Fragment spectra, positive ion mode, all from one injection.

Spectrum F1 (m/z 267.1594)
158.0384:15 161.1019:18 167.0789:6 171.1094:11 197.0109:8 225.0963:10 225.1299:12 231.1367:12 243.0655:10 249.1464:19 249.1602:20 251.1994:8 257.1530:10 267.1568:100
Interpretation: Tentative composition C15H23O4+. A better scan would help confirm this. Observed at 231 s.

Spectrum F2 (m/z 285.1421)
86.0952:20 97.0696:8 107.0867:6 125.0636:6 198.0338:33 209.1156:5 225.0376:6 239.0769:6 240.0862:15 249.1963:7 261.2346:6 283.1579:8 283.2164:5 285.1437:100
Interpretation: The ion is C17H21N2S+. Observed at 232 s.

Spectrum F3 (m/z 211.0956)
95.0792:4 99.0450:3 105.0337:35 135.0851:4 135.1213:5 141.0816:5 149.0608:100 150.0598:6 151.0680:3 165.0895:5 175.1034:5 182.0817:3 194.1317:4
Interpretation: Likely 2-(2-Hydroxyethoxy)ethyl benzoate, O=C(OCCOCCO)c1ccccc1 (C11H14O4, [M+H]+). Class: Benzene and substituted derivatives. A better scan would help confirm this. Observed at 230 s.
Chance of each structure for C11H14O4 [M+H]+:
2-(2-Hydroxyethoxy)ethyl benzoate, O=C(OCCOCCO)c1ccccc1, p=0.77
other, p=0.23
Annotated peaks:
165.0895 C10H13O2+ (loss of CH2O2)
149.0608 C9H9O2+ (loss of C2H6O2)
105.0337 C7H5O+ benzoyl

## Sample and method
Source: Homo sapiens
Mass spectrometer: maXis
Sample: treatment: decomposition of donor body outdoors; material: skin swab; extract: 80% methanol; method: reverse phase C18, positive ESI, maXis II; clinical group: deceased
Data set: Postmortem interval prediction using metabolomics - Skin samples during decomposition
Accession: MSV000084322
